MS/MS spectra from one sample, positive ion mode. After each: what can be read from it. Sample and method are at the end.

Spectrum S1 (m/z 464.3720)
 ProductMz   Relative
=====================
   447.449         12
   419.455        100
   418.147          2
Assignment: Ion formula probably C28H50NO4+. Some main peaks are unassigned, so the spectrum may be mixed. Eluted at 40.1 min.

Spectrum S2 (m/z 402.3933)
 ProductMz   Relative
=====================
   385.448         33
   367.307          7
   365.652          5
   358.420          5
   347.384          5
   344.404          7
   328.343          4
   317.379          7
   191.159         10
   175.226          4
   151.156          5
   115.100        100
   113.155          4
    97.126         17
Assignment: Ion formula probably C24H52NO3+. This scan alone may not settle the call. Eluted at 40.2 min.

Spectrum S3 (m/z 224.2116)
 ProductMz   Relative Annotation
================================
   224.212         28 C13H26N3+ precursor
   207.185         40 C13H23N2+
   206.117         31
   188.106         22
   182.153         62
   181.169         27 C11H21N2+
   167.154        100 C10H19N2+
   165.054         84
   164.143         80 C11H18N+
   164.107         31
   125.107         38 C7H13N2+
   121.064         37
   100.112         29  C6H14N+
    93.070         33    C7H9+
Assignment: Likely formula C13H25N3 ([M+H]+, ion C13H26N3+). This scan alone may not settle the call. Eluted at 40.2 min.

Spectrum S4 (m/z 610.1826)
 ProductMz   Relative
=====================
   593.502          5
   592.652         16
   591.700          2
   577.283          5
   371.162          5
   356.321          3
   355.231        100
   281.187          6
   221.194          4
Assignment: Reads as siloxane background ion. This scan alone may not settle the call. Eluted at 40.2 min.

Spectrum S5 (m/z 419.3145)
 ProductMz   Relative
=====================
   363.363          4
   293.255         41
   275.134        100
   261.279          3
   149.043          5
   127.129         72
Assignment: The ion is C26H43O4+. This scan alone may not settle the call. Some main peaks are unassigned, so the spectrum may be mixed. Eluted at 40.3 min.

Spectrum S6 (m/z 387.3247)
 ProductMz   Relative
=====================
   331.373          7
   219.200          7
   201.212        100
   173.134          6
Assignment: Ion formula probably C24H44NaO2+. Another ion of the same compound would help confirm this. Some main peaks are unassigned, so the spectrum may be mixed. Eluted at 40.3 min.

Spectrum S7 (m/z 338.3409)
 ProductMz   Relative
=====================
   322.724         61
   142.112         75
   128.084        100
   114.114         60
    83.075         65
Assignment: The ion is C22H44NO+. This scan alone may not settle the call. Some main peaks are unassigned, so the spectrum may be mixed. Eluted at 40.3 min.

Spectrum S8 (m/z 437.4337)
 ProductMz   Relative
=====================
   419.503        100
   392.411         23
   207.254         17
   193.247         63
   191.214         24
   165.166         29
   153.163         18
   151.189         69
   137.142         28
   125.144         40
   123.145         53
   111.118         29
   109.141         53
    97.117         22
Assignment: The ion is C29H57O2+. This scan alone may not settle the call. Some main peaks are unassigned, so the spectrum may be mixed. Eluted at 40.6 min.

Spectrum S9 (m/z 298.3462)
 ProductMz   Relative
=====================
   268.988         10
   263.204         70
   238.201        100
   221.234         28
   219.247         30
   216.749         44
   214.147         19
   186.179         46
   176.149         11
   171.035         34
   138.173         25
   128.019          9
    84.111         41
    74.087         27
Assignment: Ion formula probably C20H44N+. Some main peaks are unassigned, so the spectrum may be mixed. Eluted at 40.7 min.

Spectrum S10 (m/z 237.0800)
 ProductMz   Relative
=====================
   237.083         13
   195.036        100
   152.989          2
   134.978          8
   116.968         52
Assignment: Likely calcium adduct ion: CaC8H21O3S+. Eluted at 40.8 min.

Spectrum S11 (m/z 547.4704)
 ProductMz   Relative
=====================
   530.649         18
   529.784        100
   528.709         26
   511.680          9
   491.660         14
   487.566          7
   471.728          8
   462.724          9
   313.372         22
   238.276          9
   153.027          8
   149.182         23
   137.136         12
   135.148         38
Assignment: The ion is C35H63O4+. This scan alone may not settle the call. Eluted at 41.0 min.

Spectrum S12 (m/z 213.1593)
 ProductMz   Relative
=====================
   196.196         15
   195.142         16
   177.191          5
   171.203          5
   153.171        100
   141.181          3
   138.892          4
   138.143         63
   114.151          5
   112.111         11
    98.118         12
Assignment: The ion is C11H21N2O2+. This scan alone may not settle the call. Some main peaks are unassigned, so the spectrum may be mixed. Eluted at 41.0 min.

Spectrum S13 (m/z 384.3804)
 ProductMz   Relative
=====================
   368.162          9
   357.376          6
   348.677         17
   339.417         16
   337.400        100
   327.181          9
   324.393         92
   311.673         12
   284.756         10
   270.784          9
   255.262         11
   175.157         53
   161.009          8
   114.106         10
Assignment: Ion formula probably C24H50NO2+. This scan alone may not settle the call. Some main peaks are unassigned, so the spectrum may be mixed. Eluted at 41.1 min.

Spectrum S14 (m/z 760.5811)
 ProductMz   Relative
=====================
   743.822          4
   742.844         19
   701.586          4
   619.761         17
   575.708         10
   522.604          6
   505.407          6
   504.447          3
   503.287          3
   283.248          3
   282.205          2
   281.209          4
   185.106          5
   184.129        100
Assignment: Ion formula probably C42H83NO8P+. This scan alone may not settle the call. Some main peaks are unassigned, so the spectrum may be mixed. Eluted at 41.1 min.

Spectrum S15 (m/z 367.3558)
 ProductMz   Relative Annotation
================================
   349.215        100
   295.310         16
   293.153         36
   237.090         28
   149.132         20  C11H17+
   137.132         25  C10H17+
   135.116         22  C10H15+
   123.116         52   C9H15+
   121.101         28   C9H13+
   111.116         33   C8H15+
   109.101         61   C8H13+
   107.085         20   C8H11+
    97.101         51   C7H13+
    95.085         59   C7H11+
Assignment: Likely formula C24H46O2 ([M+H]+, ion C24H47O2+). Eluted at 41.1 min.

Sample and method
Source: Homo sapiens
Mass spectrometer: LTQ Orbitrap Velos
Treatment: icMERS-CoV infection
Material: primary human airway epithelial cells
Method: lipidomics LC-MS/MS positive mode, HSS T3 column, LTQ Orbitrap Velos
Time: 36 h
Dataset: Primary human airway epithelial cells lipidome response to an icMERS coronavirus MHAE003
